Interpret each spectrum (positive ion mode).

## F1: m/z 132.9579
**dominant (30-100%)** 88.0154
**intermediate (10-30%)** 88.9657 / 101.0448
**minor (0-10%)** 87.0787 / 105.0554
Likely inorganic or metal-containing ion. A better scan would help confirm this. Retention time: 586 s.

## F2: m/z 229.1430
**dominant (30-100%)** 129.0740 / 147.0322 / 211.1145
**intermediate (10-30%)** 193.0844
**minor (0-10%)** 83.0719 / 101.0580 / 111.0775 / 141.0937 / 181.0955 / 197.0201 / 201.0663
Ion formula C12H21O4+; adduct and structure open. A better scan would help confirm this. Some main peaks are unassigned, so the spectrum may be mixed. Retention time: 583 s.

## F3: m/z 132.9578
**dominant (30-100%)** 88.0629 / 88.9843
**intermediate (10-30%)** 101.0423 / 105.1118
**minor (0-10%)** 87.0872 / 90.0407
Likely inorganic or metal-containing ion. A better scan would help confirm this. Retention time: 589 s.

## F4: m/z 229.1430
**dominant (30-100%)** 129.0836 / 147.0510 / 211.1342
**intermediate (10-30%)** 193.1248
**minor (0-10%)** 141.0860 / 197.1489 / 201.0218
Ion formula probably C12H21O4+. Retention time: 588 s.
Peak formulas, by exact mass: 211.1342: C12H19O3+ (loss of H2O)

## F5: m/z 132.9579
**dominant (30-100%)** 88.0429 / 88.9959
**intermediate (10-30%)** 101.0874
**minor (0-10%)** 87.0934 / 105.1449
Likely inorganic or metal-containing ion. A better scan would help confirm this. Retention time: 588 s.

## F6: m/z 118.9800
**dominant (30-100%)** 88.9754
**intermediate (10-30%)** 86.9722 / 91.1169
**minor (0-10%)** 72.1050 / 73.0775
Likely inorganic or metal-containing ion. Retention time: 586 s.

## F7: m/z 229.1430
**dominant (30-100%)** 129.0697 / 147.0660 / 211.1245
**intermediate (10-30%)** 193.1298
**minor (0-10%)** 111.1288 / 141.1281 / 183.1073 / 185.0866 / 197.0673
Ion formula probably C12H21O4+. A better scan would help confirm this. Some main peaks are unassigned, so the spectrum may be mixed. Retention time: 589 s.

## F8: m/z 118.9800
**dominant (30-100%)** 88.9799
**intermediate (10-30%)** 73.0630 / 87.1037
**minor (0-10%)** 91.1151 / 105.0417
Likely inorganic or metal-containing ion. A better scan would help confirm this. Retention time: 584 s.

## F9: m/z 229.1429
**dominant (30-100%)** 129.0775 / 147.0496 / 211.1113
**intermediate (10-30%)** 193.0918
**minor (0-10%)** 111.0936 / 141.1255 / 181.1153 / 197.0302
Ion formula C12H21O4+; adduct and structure open. A better scan would help confirm this. Some main peaks are unassigned, so the spectrum may be mixed. Retention time: 584 s.

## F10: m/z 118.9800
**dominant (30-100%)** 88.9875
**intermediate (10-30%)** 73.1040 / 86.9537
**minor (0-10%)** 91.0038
Likely inorganic or metal-containing ion. A better scan would help confirm this. Retention time: 588 s.

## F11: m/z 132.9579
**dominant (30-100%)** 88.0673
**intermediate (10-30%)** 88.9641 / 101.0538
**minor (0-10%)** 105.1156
Likely inorganic or metal-containing ion. A better scan would help confirm this. Retention time: 582 s.

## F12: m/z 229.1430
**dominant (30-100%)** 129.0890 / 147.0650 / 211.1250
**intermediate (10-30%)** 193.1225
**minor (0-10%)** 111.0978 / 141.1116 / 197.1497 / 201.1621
Ion formula probably C12H21O4+. A better scan would help confirm this. Some main peaks are unassigned, so the spectrum may be mixed. Retention time: 587 s.

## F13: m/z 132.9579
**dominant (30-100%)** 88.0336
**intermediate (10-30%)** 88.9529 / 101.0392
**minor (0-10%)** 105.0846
Likely inorganic or metal-containing ion. A better scan would help confirm this. Retention time: 583 s.

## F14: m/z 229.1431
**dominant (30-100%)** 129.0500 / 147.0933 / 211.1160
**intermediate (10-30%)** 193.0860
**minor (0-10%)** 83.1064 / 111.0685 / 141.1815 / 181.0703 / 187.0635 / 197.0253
Ion formula probably C12H21O4+. A better scan would help confirm this. Some main peaks are unassigned, so the spectrum may be mixed. Retention time: 585 s.

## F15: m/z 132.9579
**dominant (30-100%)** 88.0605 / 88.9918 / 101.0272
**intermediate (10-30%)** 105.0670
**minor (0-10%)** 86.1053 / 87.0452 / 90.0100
Likely inorganic or metal-containing ion. A better scan would help confirm this. Retention time: 590 s.

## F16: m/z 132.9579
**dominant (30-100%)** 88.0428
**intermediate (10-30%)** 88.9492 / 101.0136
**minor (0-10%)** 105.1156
Likely inorganic or metal-containing ion. A better scan would help confirm this. Retention time: 585 s.

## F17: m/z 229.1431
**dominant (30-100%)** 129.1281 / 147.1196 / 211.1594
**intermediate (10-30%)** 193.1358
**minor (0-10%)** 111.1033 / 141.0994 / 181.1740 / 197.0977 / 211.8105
Ion formula C12H21O4+; adduct and structure open. A better scan would help confirm this. Some main peaks are unassigned, so the spectrum may be mixed. Retention time: 582 s.

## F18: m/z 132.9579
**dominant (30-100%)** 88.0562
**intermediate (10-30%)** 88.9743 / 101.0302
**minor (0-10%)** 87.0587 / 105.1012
Likely inorganic or metal-containing ion. A better scan would help confirm this. Retention time: 587 s.

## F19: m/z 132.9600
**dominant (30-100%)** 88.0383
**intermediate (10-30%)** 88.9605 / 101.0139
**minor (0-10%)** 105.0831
Likely inorganic or metal-containing ion. A better scan would help confirm this. Retention time: 584 s.

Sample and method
Organism: Homo sapiens
Acquired on: LTQ Orbitrap Velos (Thermo Scientific)
Study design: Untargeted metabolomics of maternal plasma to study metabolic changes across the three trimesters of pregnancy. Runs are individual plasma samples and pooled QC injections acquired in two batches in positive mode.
Material: maternal plasma
Title: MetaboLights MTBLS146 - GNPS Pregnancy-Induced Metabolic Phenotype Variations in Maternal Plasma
